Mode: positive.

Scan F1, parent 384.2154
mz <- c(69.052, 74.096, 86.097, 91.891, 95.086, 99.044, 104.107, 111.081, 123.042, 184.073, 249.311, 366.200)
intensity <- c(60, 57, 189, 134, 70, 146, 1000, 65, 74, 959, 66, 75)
A weak lead: LPC 8:0, C16H34NO7P, [M+H]+. It comes off at 3.3 min.
Peak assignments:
- 184.073 C5H15NO4P+
- 111.081 C7H11O+
- 104.107 C5H14NO+
- 99.044 C5H7O2+
- 95.086 C7H11+
- 86.097 C5H12N+
- 74.096 C4H12N+

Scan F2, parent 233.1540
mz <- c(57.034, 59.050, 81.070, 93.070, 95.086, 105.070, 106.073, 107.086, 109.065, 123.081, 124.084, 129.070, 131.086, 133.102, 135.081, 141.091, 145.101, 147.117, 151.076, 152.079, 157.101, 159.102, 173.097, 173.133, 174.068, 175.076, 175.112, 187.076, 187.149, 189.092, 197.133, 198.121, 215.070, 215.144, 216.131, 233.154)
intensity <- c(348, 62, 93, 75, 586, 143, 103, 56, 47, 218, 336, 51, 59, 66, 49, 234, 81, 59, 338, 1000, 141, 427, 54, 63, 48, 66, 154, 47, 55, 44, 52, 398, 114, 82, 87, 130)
Ion formula probably C15H21O2+. Much of the strong signal is not assigned to this ion. It comes off at 3.3 min.

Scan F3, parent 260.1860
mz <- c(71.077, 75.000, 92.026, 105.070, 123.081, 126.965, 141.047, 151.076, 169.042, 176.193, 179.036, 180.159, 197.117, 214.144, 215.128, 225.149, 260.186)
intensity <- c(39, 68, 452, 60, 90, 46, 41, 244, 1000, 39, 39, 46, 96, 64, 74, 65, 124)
Ion formula probably C13H26NO4+. A better scan would help confirm this. Much of the strong signal is not assigned to this ion. It comes off at 3.3 min.

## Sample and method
Organism or sample type: Homo sapiens
MS platform: Q Exactive
Material: skin swab
Data set: Pharm vs Control Skin study
MassIVE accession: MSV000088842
